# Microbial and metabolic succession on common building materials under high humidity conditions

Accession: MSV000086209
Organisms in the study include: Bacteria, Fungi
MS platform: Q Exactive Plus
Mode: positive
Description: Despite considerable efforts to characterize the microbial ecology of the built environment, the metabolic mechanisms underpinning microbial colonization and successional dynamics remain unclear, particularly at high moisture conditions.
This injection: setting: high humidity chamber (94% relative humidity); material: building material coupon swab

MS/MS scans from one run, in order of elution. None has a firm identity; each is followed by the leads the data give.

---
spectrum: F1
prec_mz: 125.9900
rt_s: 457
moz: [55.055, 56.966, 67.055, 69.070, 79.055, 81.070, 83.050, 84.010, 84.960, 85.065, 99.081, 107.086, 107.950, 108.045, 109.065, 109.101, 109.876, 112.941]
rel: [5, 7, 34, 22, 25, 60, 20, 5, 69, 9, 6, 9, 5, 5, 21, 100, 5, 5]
Not annotated.

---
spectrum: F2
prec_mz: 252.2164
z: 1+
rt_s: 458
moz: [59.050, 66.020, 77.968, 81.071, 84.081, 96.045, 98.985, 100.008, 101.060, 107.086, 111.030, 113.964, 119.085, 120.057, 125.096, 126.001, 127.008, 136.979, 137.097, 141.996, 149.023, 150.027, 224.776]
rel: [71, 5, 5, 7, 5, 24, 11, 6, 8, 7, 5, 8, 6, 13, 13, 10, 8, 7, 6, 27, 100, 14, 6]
Not annotated.

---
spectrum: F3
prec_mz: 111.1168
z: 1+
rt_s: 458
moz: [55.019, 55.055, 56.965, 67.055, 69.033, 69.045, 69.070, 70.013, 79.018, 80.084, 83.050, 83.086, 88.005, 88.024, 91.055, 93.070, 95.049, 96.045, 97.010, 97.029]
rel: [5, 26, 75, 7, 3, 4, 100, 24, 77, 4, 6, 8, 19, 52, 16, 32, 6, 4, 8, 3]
Composition C8H15+; not identified further. This scan alone may not settle the call. Much of the strong signal is not assigned to this ion.

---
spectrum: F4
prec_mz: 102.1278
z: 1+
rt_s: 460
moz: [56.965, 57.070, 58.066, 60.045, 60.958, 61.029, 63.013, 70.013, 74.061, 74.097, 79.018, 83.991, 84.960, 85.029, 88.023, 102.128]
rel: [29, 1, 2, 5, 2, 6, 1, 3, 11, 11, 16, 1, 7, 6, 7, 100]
Ion formula probably C6H16N+.

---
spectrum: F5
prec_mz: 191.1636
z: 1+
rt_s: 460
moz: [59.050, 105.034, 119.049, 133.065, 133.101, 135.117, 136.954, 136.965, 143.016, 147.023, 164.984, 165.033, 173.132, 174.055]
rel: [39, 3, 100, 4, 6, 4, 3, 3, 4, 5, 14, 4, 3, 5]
Ion formula probably C10H23O3+. This scan alone may not settle the call. Much of the strong signal is not assigned to this ion.

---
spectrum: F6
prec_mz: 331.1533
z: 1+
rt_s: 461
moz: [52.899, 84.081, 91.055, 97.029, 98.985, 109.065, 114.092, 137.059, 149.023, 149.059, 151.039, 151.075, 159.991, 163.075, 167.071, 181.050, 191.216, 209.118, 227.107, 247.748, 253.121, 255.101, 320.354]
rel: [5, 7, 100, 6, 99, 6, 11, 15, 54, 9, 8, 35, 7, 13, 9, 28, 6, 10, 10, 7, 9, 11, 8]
ann: [null, null, "C7H7+", "C5H5O2+", null, "C7H9O+", null, "C8H9O2+", "C8H5O3+", "C9H9O2+", "C8H7O3+", "C9H11O2+", null, "C10H11O2+", "C9H11O3+", "C9H9O4+", null, "C12H17O3+", "C15H15O2+", null, "C17H17O2+ (loss of C2H6O3)", "C16H15O3+ (loss of C3H8O2)", null]
Ion C19H23O5+, likely [M+H]+ of C19H22O5; structure open. Confidence 0.84.

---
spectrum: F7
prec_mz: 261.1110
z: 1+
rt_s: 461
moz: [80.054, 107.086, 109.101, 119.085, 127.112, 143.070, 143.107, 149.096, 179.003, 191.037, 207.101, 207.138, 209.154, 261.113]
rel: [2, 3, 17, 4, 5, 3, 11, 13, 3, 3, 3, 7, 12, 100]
Ion formula probably C15H17O4+.

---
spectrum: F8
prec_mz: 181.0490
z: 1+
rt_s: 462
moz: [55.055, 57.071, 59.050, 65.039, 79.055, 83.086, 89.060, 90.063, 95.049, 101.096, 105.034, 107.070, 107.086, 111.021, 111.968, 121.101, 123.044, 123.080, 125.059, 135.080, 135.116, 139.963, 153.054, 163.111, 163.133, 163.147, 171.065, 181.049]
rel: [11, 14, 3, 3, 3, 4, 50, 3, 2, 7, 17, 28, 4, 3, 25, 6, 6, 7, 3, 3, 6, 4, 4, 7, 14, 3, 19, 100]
Ion formula probably C9H9O4+.

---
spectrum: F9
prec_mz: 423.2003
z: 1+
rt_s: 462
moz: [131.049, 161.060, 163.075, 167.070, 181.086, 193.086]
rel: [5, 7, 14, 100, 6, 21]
ann: ["C9H7O+", "C10H9O2+", "C10H11O2+", "C9H11O3+", "C10H13O3+", "C11H13O3+"]
Tentatively 5,5'-Dimethoxysecoisolariciresinol, COc1cc(CC(CO)C(CO)Cc2cc(OC)c(O)c(OC)c2)cc(OC)c1O (C22H30O8, [M+H]+). Likely class: Dibenzylbutane lignans. Confidence 0.55.
Ranked candidates for C22H30O8 [M+H]+: 5,5'-Dimethoxysecoisolariciresinol, COc1cc(CC(CO)C(CO)Cc2cc(OC)c(O)c(OC)c2)cc(OC)c1O, p=55%; COc1cc(CC(O)C(O)CC(O)CCc2cc(OC)c(O)c(OC)c2)ccc1O, p=4%; none of these, p=41%

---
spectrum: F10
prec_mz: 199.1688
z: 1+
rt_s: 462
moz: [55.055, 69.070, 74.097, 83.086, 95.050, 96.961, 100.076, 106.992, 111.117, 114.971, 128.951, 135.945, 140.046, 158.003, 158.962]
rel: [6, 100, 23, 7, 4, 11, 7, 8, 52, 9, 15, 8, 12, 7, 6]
ann: ["C4H7+", "C5H9+", null, "C6H11+", "C6H7O+", null, null, null, "C8H15+ (loss of C4H8O2)", null, null, null, null, null, null]
Ion C12H23O2+, likely [M+H]+ of C12H22O2; structure open. Confidence 0.88.

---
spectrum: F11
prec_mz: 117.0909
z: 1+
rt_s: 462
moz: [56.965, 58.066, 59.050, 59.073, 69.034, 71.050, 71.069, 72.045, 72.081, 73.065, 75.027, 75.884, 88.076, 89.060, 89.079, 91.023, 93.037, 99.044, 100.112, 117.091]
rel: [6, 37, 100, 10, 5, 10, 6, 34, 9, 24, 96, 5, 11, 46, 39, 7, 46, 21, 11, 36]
Composition C6H13O2+; not identified further. Much of the strong signal is not assigned to this ion.

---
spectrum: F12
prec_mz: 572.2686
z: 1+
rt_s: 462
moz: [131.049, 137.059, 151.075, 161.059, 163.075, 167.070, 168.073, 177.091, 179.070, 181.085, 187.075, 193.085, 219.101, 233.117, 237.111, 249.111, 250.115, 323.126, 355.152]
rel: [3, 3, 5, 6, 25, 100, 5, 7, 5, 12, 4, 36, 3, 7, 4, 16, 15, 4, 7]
ann: [null, null, "C9H11O2+", "C10H9O2+", "C10H11O2+", "C9H11O3+", null, "C11H13O2+", "C10H11O3+", "C10H13O3+", null, "C11H13O3+", null, "C14H17O3+", "C13H17O4+", "C14H17O4+", null, null, null]
Tentatively Ssioriside, COc1cc(CC(CO)C(COC2OCC(O)C(O)C2O)Cc2cc(OC)c(O)c(OC)c2)cc(OC)c1O or a related isomer (C27H38O12, [M+NH4]+). Likely class: Lignan glycosides. Confidence 0.68.
Ranked candidates for C27H38O12 [M+NH4]+: Ssioriside, COc1cc(CC(CO)C(COC2OCC(O)C(O)C2O)Cc2cc(OC)c(O)c(OC)c2)cc(OC)c1O, p=68%; none of these, p=32%

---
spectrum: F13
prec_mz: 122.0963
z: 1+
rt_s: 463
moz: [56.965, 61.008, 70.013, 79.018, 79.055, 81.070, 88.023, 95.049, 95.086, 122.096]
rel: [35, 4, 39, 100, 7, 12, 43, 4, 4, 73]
Composition C8H12N+; not identified further. This scan alone may not settle the call. Much of the strong signal is not assigned to this ion.

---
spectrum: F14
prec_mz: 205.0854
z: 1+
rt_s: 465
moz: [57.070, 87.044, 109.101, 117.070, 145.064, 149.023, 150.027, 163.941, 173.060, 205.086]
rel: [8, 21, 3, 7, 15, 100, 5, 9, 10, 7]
ann: ["C4H9+", "C4H7O2+", null, "C9H9+ (loss of C3H4O3)", "C10H9O+ (loss of C2H4O2)", "C8H5O3+ (loss of C4H8)", null, null, "C11H9O2+ (loss of CH4O)", "C12H13O3+ precursor"]
Tentatively Monobutyl phthalate, CCCCOC(=O)c1ccccc1C(=O)O (C12H14O4, [M+H-H2O]+). Confidence 0.64.
Ranked candidates for C12H14O4 [M+H-H2O]+: Monobutyl phthalate, CCCCOC(=O)c1ccccc1C(=O)O, p=64%; none of these, p=36%

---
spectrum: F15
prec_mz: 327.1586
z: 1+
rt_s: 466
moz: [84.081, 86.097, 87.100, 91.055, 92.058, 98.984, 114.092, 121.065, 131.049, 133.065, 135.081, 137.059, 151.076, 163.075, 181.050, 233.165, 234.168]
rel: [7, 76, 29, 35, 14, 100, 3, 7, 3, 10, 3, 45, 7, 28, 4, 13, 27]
Low-mass fragments fit 91.055 C7H7+, 86.097 C5H12N+, 84.081 C5H10N+. Possible markers: 91.055 (benzyl or tropylium), 86.097 (leucine or isoleucine immonium).

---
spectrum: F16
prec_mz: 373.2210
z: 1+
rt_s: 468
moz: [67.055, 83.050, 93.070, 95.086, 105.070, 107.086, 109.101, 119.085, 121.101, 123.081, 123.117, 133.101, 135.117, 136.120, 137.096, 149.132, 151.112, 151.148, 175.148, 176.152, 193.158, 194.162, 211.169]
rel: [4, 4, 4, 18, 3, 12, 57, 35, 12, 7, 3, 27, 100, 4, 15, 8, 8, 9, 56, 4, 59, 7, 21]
ann: [null, null, "C7H9+", "C7H11+", null, "C8H11+", "C8H13+", "C9H11+", "C9H13+", "C8H11O+", null, "C10H13+", "C10H15+", null, "C9H13O+", "C11H17+", "C10H15O+", "C11H19+", "C13H19+", null, "C13H21O+", null, "C13H23O2+"]
Ion C19H33O7+, likely [M+H]+ of C19H32O7; structure open. Likely class: Fatty Acyls. Confidence 0.98.
Ranked candidates for C19H32O7 [M+H]+: CC1=CC(=O)CC(C)(C)C1CCC(C)OC1OC(CO)C(O)C(O)C1O, p=12%; none of these, p=88%

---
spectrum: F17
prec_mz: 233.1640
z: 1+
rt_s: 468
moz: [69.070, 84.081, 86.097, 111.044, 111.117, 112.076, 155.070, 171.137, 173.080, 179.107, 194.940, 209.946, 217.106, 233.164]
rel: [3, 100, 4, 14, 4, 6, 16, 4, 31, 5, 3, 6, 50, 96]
Ion formula probably C14H21N2O+.

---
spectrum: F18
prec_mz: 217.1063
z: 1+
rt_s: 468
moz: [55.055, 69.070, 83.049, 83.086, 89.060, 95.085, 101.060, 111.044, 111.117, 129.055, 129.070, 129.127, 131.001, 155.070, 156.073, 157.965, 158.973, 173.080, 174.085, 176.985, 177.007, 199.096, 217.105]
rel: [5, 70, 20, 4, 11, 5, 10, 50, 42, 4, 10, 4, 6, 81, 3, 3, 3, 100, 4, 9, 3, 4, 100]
Tentative formulas, best first: C10H17O5+, score 0.84; C9H14N4NaO+, score 0.16. The first would be C10H16O5 as [M+H]+. Under C10H17O5+: fragments: 199.096 C10H15O4+, 173.080 C8H13O4+, 155.070 C8H11O3+, 129.055 C6H9O3+, 111.117 C8H15+, 111.044 C6H7O2+, 101.060 C5H9O2+, 95.085 C7H11+, 89.060 C4H9O2+, 83.086 C6H11+, 83.049 C5H7O+, 69.070 C5H9+, 55.055 C4H7+. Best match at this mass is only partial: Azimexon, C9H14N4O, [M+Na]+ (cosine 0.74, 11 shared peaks).

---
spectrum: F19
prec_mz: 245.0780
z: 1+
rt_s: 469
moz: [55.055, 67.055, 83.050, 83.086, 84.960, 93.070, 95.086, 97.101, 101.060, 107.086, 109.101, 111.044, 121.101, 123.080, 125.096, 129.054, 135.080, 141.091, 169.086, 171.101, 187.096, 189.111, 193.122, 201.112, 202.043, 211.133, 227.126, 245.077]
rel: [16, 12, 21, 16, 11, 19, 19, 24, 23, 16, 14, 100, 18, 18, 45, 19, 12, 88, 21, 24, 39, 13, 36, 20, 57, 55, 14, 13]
ann: ["C4H7+", "C5H7+", "C5H7O+", "C6H11+", null, "C7H9+", "C7H11+", null, "C5H9O2+", "C8H11+", "C8H13+", "C6H7O2+", "C9H13+", "C8H11O+", "C8H13O+", "C6H9O3+", "C9H11O+", "C8H13O2+", "C9H13O3+ (loss of C3HNaO)", null, null, null, null, null, null, null, null, "C12H14NaO4+ precursor"]
Ion formula probably C12H14NaO4+. Confidence 0.86.
Ranked candidates for C12H14O4 [M+Na]+: dimecrotic acid, COc1ccc(C(C)=CC(=O)O)c(OC)c1, p=25%; 4-(4-ethoxyphenyl)-4-oxobutanoic acid, CCOc1ccc(C(=O)CCC(=O)O)cc1, p=8%; 5-(4-methoxyphenyl)-5-oxopentanoic acid, COc1ccc(C(=O)CCCC(=O)O)cc1, p=3%; none of these, p=64%
